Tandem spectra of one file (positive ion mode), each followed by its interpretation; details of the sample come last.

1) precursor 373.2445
69.0701/318
83.0604/1231 "C4H7N2+"
84.0444/1117 "C4H6NO+"
86.0965/10000 "C5H12N+"
87.0997/475
101.0709/532 "C4H9N2O+"
129.0660/2396 "C5H9N2O2+"
132.1021/6997 "C6H14NO2+"
133.1054/308
143.1181/477 "C7H15N2O+"
169.1335/651 "C9H17N2O+"
196.1447/6006 "C10H18N3O+ (C7H15NO4 lost)"
197.1288/4412 "C10H17N2O2+ (C7H16N2O3 lost)"
197.1482/782
198.1322/483
203.1390/323
214.1551/3052 "C10H20N3O2+ (C7H13NO3 lost)"
224.1392/2028 "C11H18N3O2+ (C6H15NO3 lost)"
225.1233/565 "C11H17N2O3+ (C6H16N2O2 lost)"
242.1498/1154 "C11H20N3O3+ (C6H13NO2 lost)"
355.2339/2109 "C17H31N4O4+ (H2O lost)"
356.2371/356
Interpretation: Tentatively Gln-Leu-Ile, CCC(C)C(NC(=O)C(CC(C)C)NC(=O)C(N)CCC(N)=O)C(=O)O or a related isomer (C17H32N4O5, [M+H]+). RT = 2.4 min.
Structure candidates for C17H32N4O5 [M+H]+, most likely first: Gln-Ile-Leu, CCC(C)C(NC(=O)C(N)CCC(N)=O)C(=O)NC(CC(C)C)C(=O)O 8% | Gln-Leu-Ile, CCC(C)C(NC(=O)C(CC(C)C)NC(=O)C(N)CCC(N)=O)C(=O)O 5% | Gln-Leu-Leu, CC(C)CC(NC(=O)C(CC(C)C)NC(=O)C(N)CCC(N)=O)C(=O)O 5% | not listed 82%

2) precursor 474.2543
70.0654/1979 "C4H8N+"
72.0810/3694 "C4H10N+"
74.0603/824 "C3H8NO+"
84.0445/1035 "C4H6NO+"
84.0809/1859 "C5H10N+"
86.0965/10000 "C5H12N+"
120.0810/1220 "C8H10N+"
129.1024/4980 "C6H13N2O+"
132.1021/1971 "C6H14NO2+"
155.1181/819 "C8H15N2O+"
157.0972/2228 "C7H13N2O2+"
159.0764/1742 "C6H11N2O3+"
183.1129/1215 "C9H15N2O2+"
187.0717/1486 "C7H11N2O4+"
197.1290/1730 "C10H17N2O2+"
200.1397/2041 "C9H18N3O2+"
201.1236/1627 "C9H17N2O3+"
215.1387/784 "C10H19N2O3+"
228.1344/749 "C10H18N3O3+"
229.1184/781 "C10H17N2O4+"
243.1340/2433 "C11H19N2O4+"
272.1242/1708 "C11H18N3O5+"
Interpretation: Best ion formula, uncertain: C20H36N5O8+. RT = 2.4 min

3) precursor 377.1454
56.0499/1696 "C3H6N+"
69.0336/1536 "C4H5O+"
70.0654/5469 "C4H8N+"
72.0810/4097 "C4H10N+"
84.0808/1130 "C5H10N+"
86.0964/4199 "C5H12N+"
99.0440/1370 "C5H7O2+"
104.0528/2710
116.0707/5288 "C5H10NO2+"
120.0809/1458 "C8H10N+"
132.1022/864 "C6H14NO2+"
133.1012/1136 "C10H13+"
185.0924/3364 "C8H13N2O3+ (C9H8N2O3 lost)"
186.1239/1871 "C8H16N3O2+ (C9H5NO4 lost)"
201.0695/1015
219.0793/1229 "C14H9N3+•"
235.0599/1841 "C12H11O5+ (C5H10N4O lost)"
235.1074/1934 "C12H15N2O3+ (C5H6N2O3 lost)"
243.0874/10000 "C12H11N4O2+ (C5H10O4 lost)"
244.0914/1538
247.0746/1346 "C15H9N3O+•"
377.1457/9243 "C17H21N4O6+ precursor"
Interpretation: Tentatively Riboflavin, Cc1cc2nc3c(=O)[nH]c(=O)nc-3n(CC(O)C(O)C(O)CO)c2cc1C (C17H20N4O6, [M+H]+). RT = 2.5 min.
Structure candidates for C17H20N4O6 [M+H]+, most likely first: Riboflavin, Cc1cc2nc3c(=O)[nH]c(=O)nc-3n(CC(O)C(O)C(O)CO)c2cc1C 56% | Cc1cc2nc3[nH]c(=O)n(CC(O)C(O)C(O)CO)c(=O)c3nc2cc1C 9% | Cc1cccc2c1nc1c(=O)n(C)c(=O)nc-1n2CC(O)C(O)C(O)CO 8% | Cc1cc2nc(-c3nnco3)c(=O)n(CC(O)C(O)C(O)CO)c2cc1C 5% | Cc1ccc2c(nc3c(=O)[nH]c(=O)nc-3n2CC(O)C(O)C(O)CO)c1C 5% | not listed 17%

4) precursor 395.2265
70.0654/5283 "C4H8N+"
72.0810/7549 "C4H10N+"
74.0602/1415 "C3H8NO+"
84.0808/1758 "C5H10N+"
86.0964/7710 "C5H12N+"
101.0711/1122 "C4H9N2O+"
118.0863/2345 "C5H12NO2+"
120.0657/1636 "C4H10NO3+"
120.0809/4678 "C8H10N+"
136.0759/4272 "C8H10NO+"
185.1650/4817 "C10H21N2O+"
186.1688/1005
192.1022/1094 "C11H14NO2+"
213.1600/1545 "C11H21N2O2+ (C6H11N2NaO3 lost)"
231.1128/2113
234.1123/1458
237.1232/10000 "C12H17N2O3+ (C5H15N2NaO2 lost)"
265.1180/2034
282.1427/1962 "C11H21N3NaO4+ (C6H11NO lost)"
341.1501/1373
359.1606/1105
395.2260/3616 "C17H32N4NaO5+ precursor"
Interpretation: Best ion formula, uncertain: C17H32N4NaO5+. A better scan would help confirm this. RT = 2.4 min

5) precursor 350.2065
56.0499/377
60.0448/506 "C2H6NO+"
70.0654/1009 "C4H8N+"
72.0810/442 "C4H10N+"
84.0808/547 "C5H10N+"
86.0965/6587 "C5H12N+"
87.0553/1569 "C3H7N2O+"
104.0529/884
120.0809/4504 "C8H10N+"
121.0843/379
132.1021/483 "C6H14NO2+"
142.9388/707
143.0817/10000 "C6H11N2O2+"
144.0849/802
191.0852/4939 "C15H11+ (C3H17N3O4 lost)"
219.0798/1346
233.1648/2417 "C14H21N2O+ (C4H7NO3 lost)"
234.1679/484
237.1231/1355 "C12H17N2O3+ (C6H11NO lost)"
261.1598/727 "C15H21N2O2+ (C3H7NO2 lost)"
271.0915/448
350.2048/873 "C18H28N3O4+ precursor"
Interpretation: Tentatively Leu-Ala-Phe, CC(C)CC(N)C(=O)NC(C)C(=O)NC(Cc1ccccc1)C(=O)O or a related isomer (C18H27N3O4, [M+H]+). Class: Polypeptides. RT = 2.3 min

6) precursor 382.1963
60.0447/430 "C2H6NO+"
70.0654/1093 "C4H8N+"
74.0602/316
84.0809/553 "C5H10N+"
86.0964/1388 "C5H12N+"
87.0553/1056 "C3H7N2O+"
120.0808/413 "C8H10N+"
132.1020/523 "C6H14NO2+"
136.0759/3818 "C8H10NO+"
137.0794/414
160.0756/440 "C10H10NO+"
178.0864/1160 "C10H12NO2+"
221.1283/631 "C12H17N2O2+ (C6H11NO4 lost)"
223.1076/10000 "C11H15N2O3+ (C7H13NO3 lost)"
224.1112/1306
251.1026/1181 "C12H15N2O4+ (C6H13NO2 lost)"
Interpretation: Tentatively Ser-Tyr-Ile, CCC(C)C(NC(=O)C(Cc1ccc(O)cc1)NC(=O)C(N)CO)C(=O)O or a related isomer (C18H27N3O6, [M+H]+). Class: Polypeptides. RT = 2.3 min.
Structure candidates for C18H27N3O6 [M+H]+, most likely first: Ser-Tyr-Ile, CCC(C)C(NC(=O)C(Cc1ccc(O)cc1)NC(=O)C(N)CO)C(=O)O 18% | Ser-Tyr-Leu, CC(C)CC(NC(=O)C(Cc1ccc(O)cc1)NC(=O)C(N)CO)C(=O)O 13% | not listed 69%

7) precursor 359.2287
70.0654/3401 "C4H8N+"
72.0810/1166 "C4H10N+"
84.0808/593 "C5H10N+"
86.0964/8994 "C5H12N+"
88.0756/714 "C4H10NO+"
104.0528/939
116.0707/536 "C5H10NO2+"
120.0808/511 "C8H10N+"
130.0864/499 "C6H12NO2+"
132.1021/1370 "C6H14NO2+"
136.0759/1862 "C8H10NO+"
141.1024/1260 "C7H13N2O+"
155.1178/2642 "C8H15N2O+"
171.1127/464 "C8H15N2O2+ (C8H16N2O3 lost)"
183.1129/2069 "C9H15N2O2+ (C7H16N2O3 lost)"
196.0974/480 "C10H14NO3+ (C6H17N3O2 lost)"
200.1396/10000 "C9H18N3O2+ (C7H13NO3 lost)"
201.1237/680 "C9H17N2O3+ (C7H14N2O2 lost)"
201.1431/540
208.0968/944
228.1340/1663 "C10H18N3O3+ (C6H13NO2 lost)"
229.1545/2244 "C11H21N2O3+ (C5H10N2O2 lost)"
Interpretation: Tentatively Asn-Leu-Ile, CCC(C)C(NC(=O)C(CC(C)C)NC(=O)C(N)CC(N)=O)C(=O)O or a related isomer (C16H30N4O5, [M+H]+). Class: Polypeptides. RT = 2.5 min

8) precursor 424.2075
55.0547/624 "C4H7+"
70.0654/4578 "C4H8N+"
72.0810/10000 "C4H10N+"
74.0602/747 "C3H8NO+"
84.0444/966 "C4H6NO+"
84.0808/1804 "C5H10N+"
86.0965/5903 "C5H12N+"
91.8909/966
102.0550/764 "C4H8NO2+"
116.0707/1582 "C5H10NO2+"
120.0810/3306 "C8H10N+"
129.1022/1802 "C6H13N2O+"
132.1022/2087 "C6H14NO2+"
136.0760/4431 "C8H10NO+"
141.0660/704 "C6H9N2O2+"
143.1182/1743 "C7H15N2O+"
171.1126/667 "C8H15N2O2+"
171.1492/1329 "C9H19N2O+"
198.0879/659 "C8H12N3O3+"
247.1076/1301 "C13H15N2O3+ (C7H15NO4 lost)"
265.1178/1200 "C13H17N2O4+ (C7H13NO3 lost)"
312.1528/701
Interpretation: C20H30N3O7+; most likely C20H29N3O7 as [M+H]+. No structure assigned. A better scan would help confirm this. RT = 2.4 min

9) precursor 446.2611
70.0654/2397 "C4H8N+"
72.0810/5620 "C4H10N+"
73.0843/583
74.0603/1421 "C3H8NO+"
84.0446/561 "C4H6NO+"
84.0808/2451 "C5H10N+"
86.0965/10000 "C5H12N+"
101.0710/876 "C4H9N2O+"
118.0864/614 "C5H12NO2+"
120.0810/642 "C8H10N+"
129.1024/3352 "C6H13N2O+"
159.0916/564 "C10H11N2+"
159.1128/657 "C7H15N2O2+"
170.0602/571 "C11H8NO+"
173.1285/698 "C8H17N2O2+"
183.1130/867 "C9H15N2O2+"
187.1445/3389 "C9H19N2O2+"
200.1396/3435 "C9H18N3O2+"
201.1237/579 "C9H17N2O3+"
215.1391/1740 "C10H19N2O3+"
219.1339/1212 "C9H19N2O4+"
228.1340/978 "C10H18N3O3+"
Interpretation: Best ion formula, uncertain: C19H36N5O7+. A better scan would help confirm this. RT = 2.4 min

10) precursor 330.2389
70.0654/1249 "C4H8N+"
72.0810/1901 "C4H10N+"
86.0965/2812 "C5H12N+"
91.0541/443 "C7H7+"
110.0713/595 "C5H8N3+"
119.0493/463 "C8H7O+"
120.0809/677 "C8H10N+"
121.0843/365
136.0760/10000 "C8H10NO+ (C8H22N2O3 lost)"
137.0793/5693
166.0863/452 "C9H12NO2+ (C7H20N2O2 lost)"
173.1285/321
185.1651/2174 "C10H21N2O+ (C6H11NO3 lost)"
213.1599/1292 "C11H21N2O2+ (C5H11NO2 lost)"
Interpretation: C16H32N3O4+; most likely C16H31N3O4 as [M+H]+. No structure assigned. Another ion of the same compound would help confirm this. RT = 2.4 min

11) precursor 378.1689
70.0654/2262 "C4H8N+"
72.0810/1997 "C4H10N+"
84.0808/609 "C5H10N+"
86.0965/1372 "C5H12N+"
87.0553/854 "C3H7N2O+"
104.0529/547 "C4H10NS+"
110.0713/527 "C5H8N3+"
116.0707/3293 "C5H10NO2+"
118.0864/565 "C5H12NO2+"
120.0809/10000 "C8H10N+"
130.0653/2262 "C9H8N+"
170.0923/898 "C7H12N3O2+"
172.0757/922 "C11H10NO+"
175.0867/1954 "C10H11N2O+"
200.0709/553
201.1235/1024 "C9H17N2O3+ (C6H11NO3S lost)"
217.0972/2693 "C12H13N2O2+ (C3H15NO4S lost)"
234.1236/7656 "C12H16N3O2+ (C3H12O4S lost)"
235.1083/745 "C12H15N2O3+ (C3H13NO3S lost)"
262.1184/1477 "C13H16N3O3+ (C2H12O3S lost)"
265.1545/629 "C14H21N2O3+ (CH7NO3S lost)"
345.1450/539
Interpretation: C15H28N3O6S+; most likely C15H27N3O6S as [M+H]+. No structure assigned. A better scan would help confirm this. RT = 2.3 min

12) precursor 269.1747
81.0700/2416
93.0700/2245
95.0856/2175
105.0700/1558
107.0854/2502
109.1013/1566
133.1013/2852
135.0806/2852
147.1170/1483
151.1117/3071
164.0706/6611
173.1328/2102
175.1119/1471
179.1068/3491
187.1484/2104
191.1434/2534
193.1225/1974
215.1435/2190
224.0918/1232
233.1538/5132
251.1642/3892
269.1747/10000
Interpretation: Losses from the precursor: H2O to 251.1642, 2 H2O to 233.1538, 3 H2O to 215.1435. By mass alone: 151.1117 C10H15O+, 147.1170 C11H15+, 135.0806 C9H11O+, 133.1013 C10H13+, 109.1013 C8H13+, 107.0854 C8H11+, 105.0700 C8H9+, 95.0856 C7H11+, 93.0700 C7H9+, 81.0700 C6H9+. No formula scored well. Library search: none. RT = 2.4 min

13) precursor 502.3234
70.0654/4626 "C4H8N+"
72.0810/3064 "C4H10N+"
84.0444/902 "C4H6NO+"
84.0808/3523 "C5H10N+"
86.0965/10000 "C5H12N+"
110.0714/2595 "C5H8N3+"
116.0706/873 "C5H10NO2+"
129.1022/3455 "C6H13N2O+"
132.1021/1052 "C6H14NO2+"
136.0759/1320 "C8H10NO+"
157.1336/1057 "C8H17N2O+"
171.1130/1515 "C8H15N2O2+"
173.1284/2798 "C8H17N2O2+"
181.1084/1255 "C8H13N4O+"
187.0711/873 "C7H11N2O4+"
192.0768/1316 "C9H10N3O2+"
201.1238/2325 "C9H17N2O3+"
209.1033/1427 "C9H13N4O2+"
215.1389/1277 "C10H19N2O3+"
227.1024/1043 "C10H15N2O4+"
243.1337/859 "C11H19N2O4+"
272.1602/2339 "C12H22N3O4+"
Interpretation: Best ion formula, uncertain: C23H44N5O7+. RT = 2.5 min

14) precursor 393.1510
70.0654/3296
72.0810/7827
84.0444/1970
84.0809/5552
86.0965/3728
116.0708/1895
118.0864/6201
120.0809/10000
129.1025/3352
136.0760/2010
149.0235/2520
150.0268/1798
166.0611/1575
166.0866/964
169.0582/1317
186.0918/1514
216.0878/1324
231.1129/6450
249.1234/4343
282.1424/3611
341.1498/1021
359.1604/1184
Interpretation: By mass alone: 166.0866 C9H12NO2+, 136.0760 C8H10NO+, 129.1025 C6H13N2O+, 120.0809 C8H10N+, 118.0864 C5H12NO2+, 116.0708 C5H10NO2+, 86.0965 C5H12N+, 84.0809 C5H10N+, 84.0444 C4H6NO+, 72.0810 C4H10N+, 70.0654 C4H8N+. Tentative formulas, best first: C15H25N2O10+ (90% of fragment height); C16H29N2O5S2+ (90% of fragment height). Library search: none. RT = 2.4 min

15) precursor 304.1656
72.0810/2015 "C4H10N+"
98.0600/328
116.0707/897 "C5H10NO2+ (C11H12N2O lost)"
130.0654/1906 "C9H8N+ (C7H14N2O3 lost)"
132.0810/2935 "C9H10N+ (C7H12N2O3 lost)"
144.0809/4172 "C10H10N+ (C6H12N2O3 lost)"
144.1021/671 "C7H14NO2+ (C9H8N2O lost)"
145.0843/361
159.0917/10000 "C10H11N2+ (C6H11NO3 lost)"
160.0949/1094
170.0601/1997 "C11H8NO+ (C5H14N2O2 lost)"
171.0632/316
188.0708/843 "C11H10NO2+ (C5H12N2O lost)"
233.1536/493 "C15H21O2+ (CHN3O lost)"
251.1640/427
259.1440/717 "C15H19N2O2+ (CH3NO lost)"
269.1746/1642
287.1388/6270 "C16H19N2O3+ (NH3 lost)"
288.1423/1304
304.1653/674 "C16H22N3O3+ precursor"
Interpretation: [M+H]+ of C16H21N3O3; probably tryptophylvaline, CC(C)C(NC(=O)C(N)Cc1c[nH]c2ccccc12)C(=O)O or a near isomer. Class: Carboxylic acids and derivatives. RT = 2.3 min.
Structure candidates for C16H21N3O3 [M+H]+, most likely first: tryptophylvaline, CC(C)C(NC(=O)C(N)Cc1c[nH]c2ccccc12)C(=O)O 73% | not listed 27%

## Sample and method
Source: Homo sapiens
MS platform: Q Exactive
Study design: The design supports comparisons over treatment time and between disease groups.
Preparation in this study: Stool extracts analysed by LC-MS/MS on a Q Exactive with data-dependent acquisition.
Material: feces
Time: week 3
Clinical group: Crohn's disease
Study: Untargeted Metabolomics Samples UCSD
